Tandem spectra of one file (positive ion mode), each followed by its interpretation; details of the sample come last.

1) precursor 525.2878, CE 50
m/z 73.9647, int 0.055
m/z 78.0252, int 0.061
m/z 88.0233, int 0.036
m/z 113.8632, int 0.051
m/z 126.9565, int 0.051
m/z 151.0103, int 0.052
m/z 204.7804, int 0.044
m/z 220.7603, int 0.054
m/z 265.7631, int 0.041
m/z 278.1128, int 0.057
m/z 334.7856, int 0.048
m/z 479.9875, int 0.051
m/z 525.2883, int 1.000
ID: Ion formula C22H46NaO12+; adduct and structure open. This ion alone may not settle the call.

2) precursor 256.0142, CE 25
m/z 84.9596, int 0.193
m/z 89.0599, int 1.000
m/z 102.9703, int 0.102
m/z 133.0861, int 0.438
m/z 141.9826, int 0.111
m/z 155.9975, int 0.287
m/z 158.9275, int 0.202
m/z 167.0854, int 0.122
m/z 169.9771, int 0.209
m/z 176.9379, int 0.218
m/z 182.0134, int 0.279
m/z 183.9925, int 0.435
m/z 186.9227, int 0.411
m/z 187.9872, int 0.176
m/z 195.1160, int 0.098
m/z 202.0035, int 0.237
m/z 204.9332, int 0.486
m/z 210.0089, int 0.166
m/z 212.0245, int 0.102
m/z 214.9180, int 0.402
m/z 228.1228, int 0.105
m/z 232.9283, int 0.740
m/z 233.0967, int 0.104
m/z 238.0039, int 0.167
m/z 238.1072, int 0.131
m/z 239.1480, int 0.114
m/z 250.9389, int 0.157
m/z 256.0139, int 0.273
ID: Precursor loses H2O to 238.0039, CO2 to 212.0245, CH2O2 to 210.0089, C2H2O3 to 182.0134. Small ions: 89.0599 C4H9O2+. Possible markers: 89.0599 (polyethylene glycol unit).

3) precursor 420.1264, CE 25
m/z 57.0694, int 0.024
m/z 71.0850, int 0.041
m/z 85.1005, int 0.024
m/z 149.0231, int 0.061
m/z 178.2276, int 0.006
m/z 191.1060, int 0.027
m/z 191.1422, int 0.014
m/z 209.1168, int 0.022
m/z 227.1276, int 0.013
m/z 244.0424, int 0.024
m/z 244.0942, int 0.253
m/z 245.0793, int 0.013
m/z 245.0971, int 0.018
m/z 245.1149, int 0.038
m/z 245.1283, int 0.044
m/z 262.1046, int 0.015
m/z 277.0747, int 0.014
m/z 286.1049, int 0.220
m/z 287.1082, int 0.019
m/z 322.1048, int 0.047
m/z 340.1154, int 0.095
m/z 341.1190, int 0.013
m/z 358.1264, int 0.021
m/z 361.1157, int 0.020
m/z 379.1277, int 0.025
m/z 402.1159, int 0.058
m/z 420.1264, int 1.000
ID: Precursor loses H2O to 402.1159, C6H8O6 to 244.0942. Small ions: 149.0231 C8H5O3+. Possible markers: 149.0231 (phthalate).

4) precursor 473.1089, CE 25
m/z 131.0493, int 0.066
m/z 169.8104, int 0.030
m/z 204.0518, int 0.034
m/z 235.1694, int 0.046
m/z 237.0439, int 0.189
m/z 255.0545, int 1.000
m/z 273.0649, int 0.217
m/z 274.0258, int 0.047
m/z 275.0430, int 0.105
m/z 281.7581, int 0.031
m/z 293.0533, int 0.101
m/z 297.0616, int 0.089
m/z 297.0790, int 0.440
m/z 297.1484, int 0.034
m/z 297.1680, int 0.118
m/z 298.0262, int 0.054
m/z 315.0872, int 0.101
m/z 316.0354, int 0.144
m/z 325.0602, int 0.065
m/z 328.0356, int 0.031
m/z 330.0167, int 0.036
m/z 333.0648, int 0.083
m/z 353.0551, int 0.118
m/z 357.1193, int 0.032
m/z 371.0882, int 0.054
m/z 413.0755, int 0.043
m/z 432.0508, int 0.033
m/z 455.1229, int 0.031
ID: No annotation.

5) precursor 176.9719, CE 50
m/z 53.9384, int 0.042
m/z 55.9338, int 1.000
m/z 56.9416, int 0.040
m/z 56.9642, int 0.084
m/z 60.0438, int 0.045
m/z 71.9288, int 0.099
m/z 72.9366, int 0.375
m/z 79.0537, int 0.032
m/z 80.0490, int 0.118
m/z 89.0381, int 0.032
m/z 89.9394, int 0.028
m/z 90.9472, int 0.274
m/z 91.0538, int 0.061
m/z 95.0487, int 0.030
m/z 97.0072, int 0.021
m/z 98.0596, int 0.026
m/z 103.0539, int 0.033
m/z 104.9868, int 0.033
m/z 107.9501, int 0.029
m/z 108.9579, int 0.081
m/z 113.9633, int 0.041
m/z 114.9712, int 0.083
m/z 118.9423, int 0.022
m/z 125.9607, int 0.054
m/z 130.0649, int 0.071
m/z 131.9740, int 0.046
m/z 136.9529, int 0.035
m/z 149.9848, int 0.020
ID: Likely inorganic or metal-containing ion. Confidence 0.80.

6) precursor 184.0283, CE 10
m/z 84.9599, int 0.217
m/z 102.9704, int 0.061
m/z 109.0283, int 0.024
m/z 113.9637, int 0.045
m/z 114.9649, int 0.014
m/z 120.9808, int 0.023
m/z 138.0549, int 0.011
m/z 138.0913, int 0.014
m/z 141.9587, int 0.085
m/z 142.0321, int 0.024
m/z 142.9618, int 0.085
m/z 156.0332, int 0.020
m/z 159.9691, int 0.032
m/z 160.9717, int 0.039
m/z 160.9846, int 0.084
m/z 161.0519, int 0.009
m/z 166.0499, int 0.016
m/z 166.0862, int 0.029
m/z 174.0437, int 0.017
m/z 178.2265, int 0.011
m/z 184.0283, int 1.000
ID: Likely inorganic or metal-containing ion. Confidence 0.80.

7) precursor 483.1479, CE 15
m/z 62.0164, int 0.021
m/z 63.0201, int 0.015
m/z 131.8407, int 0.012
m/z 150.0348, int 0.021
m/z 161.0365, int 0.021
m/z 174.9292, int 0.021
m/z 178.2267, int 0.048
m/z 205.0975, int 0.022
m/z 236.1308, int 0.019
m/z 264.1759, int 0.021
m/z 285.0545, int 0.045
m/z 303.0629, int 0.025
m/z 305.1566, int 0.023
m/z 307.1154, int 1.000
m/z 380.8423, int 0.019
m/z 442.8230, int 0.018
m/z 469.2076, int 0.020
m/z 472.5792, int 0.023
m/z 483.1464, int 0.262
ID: Ion formula probably C20H28NaO12+. Confidence 0.62.
Peak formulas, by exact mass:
- 483.1464 C20H28NaO12+ precursor
- 307.1154 C14H20NaO6+

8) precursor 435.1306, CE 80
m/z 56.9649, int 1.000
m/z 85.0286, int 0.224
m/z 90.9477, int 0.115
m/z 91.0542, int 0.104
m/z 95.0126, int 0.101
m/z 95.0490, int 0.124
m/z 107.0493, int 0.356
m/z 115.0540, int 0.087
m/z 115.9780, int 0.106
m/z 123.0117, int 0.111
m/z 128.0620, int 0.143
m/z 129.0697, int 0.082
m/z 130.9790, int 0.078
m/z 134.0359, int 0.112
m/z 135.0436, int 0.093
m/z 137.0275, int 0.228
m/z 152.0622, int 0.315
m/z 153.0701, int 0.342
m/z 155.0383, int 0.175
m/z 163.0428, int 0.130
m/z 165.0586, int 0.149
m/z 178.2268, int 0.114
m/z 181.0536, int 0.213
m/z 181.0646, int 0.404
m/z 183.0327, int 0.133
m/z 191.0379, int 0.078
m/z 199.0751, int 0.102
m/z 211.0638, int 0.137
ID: Small ions: 129.0697 C10H9+, 115.0540 C9H7+, 107.0493 C7H7O+, 95.0490 C6H7O+, 95.0126 C5H3O2+, 91.0542 C7H7+, 85.0286 C4H5O2+.

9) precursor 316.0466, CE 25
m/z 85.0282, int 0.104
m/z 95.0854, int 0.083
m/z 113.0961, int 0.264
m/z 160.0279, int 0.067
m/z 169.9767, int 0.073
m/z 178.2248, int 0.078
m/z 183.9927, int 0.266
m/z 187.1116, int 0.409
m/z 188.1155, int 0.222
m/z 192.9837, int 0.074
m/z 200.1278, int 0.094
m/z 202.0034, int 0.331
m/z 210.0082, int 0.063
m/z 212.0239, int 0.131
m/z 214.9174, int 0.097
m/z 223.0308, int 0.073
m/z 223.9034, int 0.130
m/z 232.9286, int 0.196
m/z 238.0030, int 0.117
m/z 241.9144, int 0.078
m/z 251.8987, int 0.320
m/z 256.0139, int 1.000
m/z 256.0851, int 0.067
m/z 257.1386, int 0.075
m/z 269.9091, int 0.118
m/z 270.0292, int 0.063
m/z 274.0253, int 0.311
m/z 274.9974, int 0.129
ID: Small ions: 113.0961 C7H13O+, 95.0854 C7H11+, 85.0282 C4H5O2+.

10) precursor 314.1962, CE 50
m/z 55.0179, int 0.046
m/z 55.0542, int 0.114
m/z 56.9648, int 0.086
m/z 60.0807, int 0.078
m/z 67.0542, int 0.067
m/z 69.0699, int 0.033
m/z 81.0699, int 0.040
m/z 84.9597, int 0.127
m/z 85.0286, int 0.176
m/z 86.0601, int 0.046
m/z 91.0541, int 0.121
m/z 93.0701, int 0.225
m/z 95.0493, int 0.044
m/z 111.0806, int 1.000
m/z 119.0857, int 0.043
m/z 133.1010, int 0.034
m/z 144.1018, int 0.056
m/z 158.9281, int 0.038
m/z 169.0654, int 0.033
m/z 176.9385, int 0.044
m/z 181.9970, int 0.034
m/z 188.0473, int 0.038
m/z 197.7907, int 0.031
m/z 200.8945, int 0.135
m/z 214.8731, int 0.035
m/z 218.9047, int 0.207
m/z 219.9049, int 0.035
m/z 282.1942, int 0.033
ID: Ion formula probably C16H28NO5+. Confidence 0.85.
Peak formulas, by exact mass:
- 144.1018 C7H14NO2+
- 119.0857 C9H11+
- 111.0806 C7H11O+
- 95.0493 C6H7O+
- 93.0701 C7H9+
- 91.0541 C7H7+
- 86.0601 C4H8NO+
- 85.0286 C4H5O2+
- 67.0542 C5H7+
- 60.0807 C3H10N+
- 55.0542 C4H7+
- 55.0179 C3H3O+

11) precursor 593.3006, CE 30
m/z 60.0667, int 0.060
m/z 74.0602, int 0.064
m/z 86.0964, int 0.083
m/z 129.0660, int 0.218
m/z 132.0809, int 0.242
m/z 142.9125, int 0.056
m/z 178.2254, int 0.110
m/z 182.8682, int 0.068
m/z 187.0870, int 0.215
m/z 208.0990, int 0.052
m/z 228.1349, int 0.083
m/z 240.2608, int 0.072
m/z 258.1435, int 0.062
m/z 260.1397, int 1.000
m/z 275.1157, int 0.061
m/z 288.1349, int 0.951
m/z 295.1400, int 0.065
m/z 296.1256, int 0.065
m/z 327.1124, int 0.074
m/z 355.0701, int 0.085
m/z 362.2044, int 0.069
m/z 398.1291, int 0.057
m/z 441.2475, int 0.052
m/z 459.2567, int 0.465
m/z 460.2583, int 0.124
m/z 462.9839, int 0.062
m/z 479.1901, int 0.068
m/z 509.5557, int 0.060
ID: Small ions: 132.0809 C9H10N+, 129.0660 C5H9N2O2+, 86.0964 C5H12N+, 74.0602 C3H8NO+.

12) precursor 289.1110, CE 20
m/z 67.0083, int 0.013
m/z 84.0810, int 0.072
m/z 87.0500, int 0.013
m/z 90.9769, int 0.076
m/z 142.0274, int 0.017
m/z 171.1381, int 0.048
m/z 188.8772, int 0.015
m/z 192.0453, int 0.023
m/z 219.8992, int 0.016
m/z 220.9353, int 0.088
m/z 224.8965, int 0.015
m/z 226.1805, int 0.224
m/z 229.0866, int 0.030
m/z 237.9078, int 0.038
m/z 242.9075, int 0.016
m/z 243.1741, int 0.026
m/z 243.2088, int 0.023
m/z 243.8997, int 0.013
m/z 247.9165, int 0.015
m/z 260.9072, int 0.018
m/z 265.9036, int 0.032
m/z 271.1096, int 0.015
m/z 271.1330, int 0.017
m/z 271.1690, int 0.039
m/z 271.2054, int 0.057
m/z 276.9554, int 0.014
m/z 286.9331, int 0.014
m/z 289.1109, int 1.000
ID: Small ions: 171.1381 C10H19O2+, 84.0810 C5H10N+. Possible markers: 84.0810 (lysine or pipecolate immonium).

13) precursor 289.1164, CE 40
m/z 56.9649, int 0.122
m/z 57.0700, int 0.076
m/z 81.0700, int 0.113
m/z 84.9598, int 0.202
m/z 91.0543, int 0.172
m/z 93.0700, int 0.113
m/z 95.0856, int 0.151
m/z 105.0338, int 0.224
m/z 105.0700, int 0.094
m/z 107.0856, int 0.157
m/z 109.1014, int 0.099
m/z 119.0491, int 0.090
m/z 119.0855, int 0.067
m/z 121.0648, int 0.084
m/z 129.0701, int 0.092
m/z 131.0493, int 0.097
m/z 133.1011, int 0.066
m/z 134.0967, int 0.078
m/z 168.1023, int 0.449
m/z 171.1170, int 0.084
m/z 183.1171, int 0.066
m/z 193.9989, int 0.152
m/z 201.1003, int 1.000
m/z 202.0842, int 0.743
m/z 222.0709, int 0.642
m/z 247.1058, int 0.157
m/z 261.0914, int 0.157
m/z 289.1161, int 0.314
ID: Likely formula C13H18N2O4 ([M+Na]+, ion C13H18N2NaO4+). Likely class: Carboxylic acids and derivatives. A better scan would help confirm this. Confidence 0.91.
Peak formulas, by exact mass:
- 289.1161 C13H18N2NaO4+ precursor
- 247.1058 C11H16N2NaO3+
- 202.0842 C10H13NNaO2+
- 201.1003 C10H14N2NaO+
- 168.1023 C9H14NO2+
- 134.0967 C9H12N+
- 133.1011 C10H13+
- 131.0493 C9H7O+
- 129.0701 C10H9+
- 121.0648 C8H9O+
- 119.0855 C9H11+
- 119.0491 C8H7O+
- 109.1014 C8H13+
- 107.0856 C8H11+
- 105.0700 C8H9+
- 105.0338 C7H5O+
- 95.0856 C7H11+
- 93.0700 C7H9+
- 91.0543 C7H7+
- 81.0700 C6H9+
- 57.0700 C4H9+

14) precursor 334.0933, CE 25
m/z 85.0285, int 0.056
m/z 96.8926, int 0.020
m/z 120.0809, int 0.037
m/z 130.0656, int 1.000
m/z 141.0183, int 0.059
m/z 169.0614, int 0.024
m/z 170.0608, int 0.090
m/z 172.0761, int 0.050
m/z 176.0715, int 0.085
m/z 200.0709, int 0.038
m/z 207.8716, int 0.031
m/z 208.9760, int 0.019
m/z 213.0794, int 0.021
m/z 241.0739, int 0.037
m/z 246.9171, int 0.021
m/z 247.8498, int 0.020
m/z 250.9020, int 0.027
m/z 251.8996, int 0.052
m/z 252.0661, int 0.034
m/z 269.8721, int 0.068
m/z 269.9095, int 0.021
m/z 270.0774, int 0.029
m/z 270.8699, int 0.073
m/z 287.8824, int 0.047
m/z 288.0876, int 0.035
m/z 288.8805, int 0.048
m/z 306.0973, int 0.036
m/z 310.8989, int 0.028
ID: Formula candidates: C16H16NO7+ (score 0.56, explains 61%). Top candidate: [M+H]+ of C16H15NO7. Under C16H16NO7+: main product ions: 176.0715 C10H10NO2+, 172.0761 C11H10NO+, 170.0608 C11H8NO+, 141.0183 C6H5O4+, 130.0656 C9H8N+, 85.0285 C4H5O2+.

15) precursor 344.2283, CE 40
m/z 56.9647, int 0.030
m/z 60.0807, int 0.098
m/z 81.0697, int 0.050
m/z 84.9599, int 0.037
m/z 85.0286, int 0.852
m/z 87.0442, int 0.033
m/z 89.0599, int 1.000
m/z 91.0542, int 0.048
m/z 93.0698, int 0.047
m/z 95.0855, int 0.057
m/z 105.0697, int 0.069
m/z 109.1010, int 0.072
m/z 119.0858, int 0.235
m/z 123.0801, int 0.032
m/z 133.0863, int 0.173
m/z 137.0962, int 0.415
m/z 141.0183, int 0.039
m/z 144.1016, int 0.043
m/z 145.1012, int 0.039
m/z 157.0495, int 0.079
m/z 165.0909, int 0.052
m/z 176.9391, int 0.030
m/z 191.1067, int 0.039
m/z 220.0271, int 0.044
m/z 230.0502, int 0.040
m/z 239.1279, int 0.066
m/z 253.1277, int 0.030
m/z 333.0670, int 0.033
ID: Tentatively heptaethylene glycol, OCCOCCOCCOCCOCCOCCOCCO (C14H30O8, [M+NH4]+). Likely class: Organooxygen compounds. Confidence 0.61.
Peak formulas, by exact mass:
- 165.0909 C10H13O2+
- 157.0495 C7H9O4+
- 137.0962 C9H13O+
- 133.0863 C6H13O3+
- 119.0858 C9H11+
- 109.1010 C8H13+
- 105.0697 C8H9+
- 95.0855 C7H11+
- 93.0698 C7H9+
- 91.0542 C7H7+
- 89.0599 C4H9O2+
- 85.0286 C4H5O2+
- 81.0697 C6H9+
Structure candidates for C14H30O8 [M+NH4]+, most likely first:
- heptaethylene glycol, OCCOCCOCCOCCOCCOCCOCCO 61%
- none of these 39%

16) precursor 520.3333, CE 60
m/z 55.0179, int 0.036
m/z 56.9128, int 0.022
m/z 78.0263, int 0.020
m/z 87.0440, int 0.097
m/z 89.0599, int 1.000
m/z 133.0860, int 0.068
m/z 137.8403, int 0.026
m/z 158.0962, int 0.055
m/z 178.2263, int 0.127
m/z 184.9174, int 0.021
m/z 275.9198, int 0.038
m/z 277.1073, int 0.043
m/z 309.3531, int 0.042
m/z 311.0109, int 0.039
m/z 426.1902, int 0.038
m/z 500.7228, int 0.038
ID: Tentatively undecaethylene glycol, OCCOCCOCCOCCOCCOCCOCCOCCOCCOCCOCCO (C22H46O12, [M+NH4]+). Likely class: Organooxygen compounds. Confidence 0.54.
Peak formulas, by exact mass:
- 277.1073 C15H17O5+
- 158.0962 C11H12N+
- 133.0860 C6H13O3+
- 89.0599 C4H9O2+
- 87.0440 C4H7O2+
Structure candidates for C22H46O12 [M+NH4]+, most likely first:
- undecaethylene glycol, OCCOCCOCCOCCOCCOCCOCCOCCOCCOCCOCCO 54%
- none of these 46%

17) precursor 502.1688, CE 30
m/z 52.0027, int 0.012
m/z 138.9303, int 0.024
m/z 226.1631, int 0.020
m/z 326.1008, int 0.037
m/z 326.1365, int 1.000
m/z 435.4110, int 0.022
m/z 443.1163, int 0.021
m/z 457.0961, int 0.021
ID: Precursor loses C6H8O6 to 326.1365.

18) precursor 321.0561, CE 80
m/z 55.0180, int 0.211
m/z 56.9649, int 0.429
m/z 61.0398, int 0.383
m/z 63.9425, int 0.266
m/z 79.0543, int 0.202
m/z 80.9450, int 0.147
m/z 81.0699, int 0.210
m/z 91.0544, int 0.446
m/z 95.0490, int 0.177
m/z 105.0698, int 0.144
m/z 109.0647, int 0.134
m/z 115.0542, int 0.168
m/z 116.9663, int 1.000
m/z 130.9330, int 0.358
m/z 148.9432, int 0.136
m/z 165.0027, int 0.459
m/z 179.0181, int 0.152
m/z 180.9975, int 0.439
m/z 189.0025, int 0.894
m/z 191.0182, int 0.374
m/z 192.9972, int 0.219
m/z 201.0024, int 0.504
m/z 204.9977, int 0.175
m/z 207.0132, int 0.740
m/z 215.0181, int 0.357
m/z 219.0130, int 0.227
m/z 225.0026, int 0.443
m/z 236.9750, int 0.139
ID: Small ions: 115.0542 C9H7+, 109.0647 C7H9O+, 105.0698 C8H9+, 95.0490 C6H7O+, 91.0544 C7H7+, 81.0699 C6H9+, 79.0543 C6H7+, 55.0180 C3H3O+. Possible markers: 91.0544 (benzyl or tropylium).

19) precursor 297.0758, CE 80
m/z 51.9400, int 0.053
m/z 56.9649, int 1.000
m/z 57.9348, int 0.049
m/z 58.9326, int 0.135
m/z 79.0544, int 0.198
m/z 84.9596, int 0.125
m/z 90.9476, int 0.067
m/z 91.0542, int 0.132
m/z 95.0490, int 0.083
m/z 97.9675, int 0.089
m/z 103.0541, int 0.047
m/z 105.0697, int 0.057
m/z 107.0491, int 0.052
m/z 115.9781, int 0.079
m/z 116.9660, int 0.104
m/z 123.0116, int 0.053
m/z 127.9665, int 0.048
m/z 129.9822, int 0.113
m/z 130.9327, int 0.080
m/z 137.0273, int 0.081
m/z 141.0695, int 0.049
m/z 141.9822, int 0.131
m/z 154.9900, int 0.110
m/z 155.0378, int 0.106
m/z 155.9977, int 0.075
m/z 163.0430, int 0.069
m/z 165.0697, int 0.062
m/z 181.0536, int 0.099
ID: Likely calcium adduct ion: CaC8H20N3O4Cl+. Confidence 0.50.

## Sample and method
Organism listed for the study: Homo sapiens
Study: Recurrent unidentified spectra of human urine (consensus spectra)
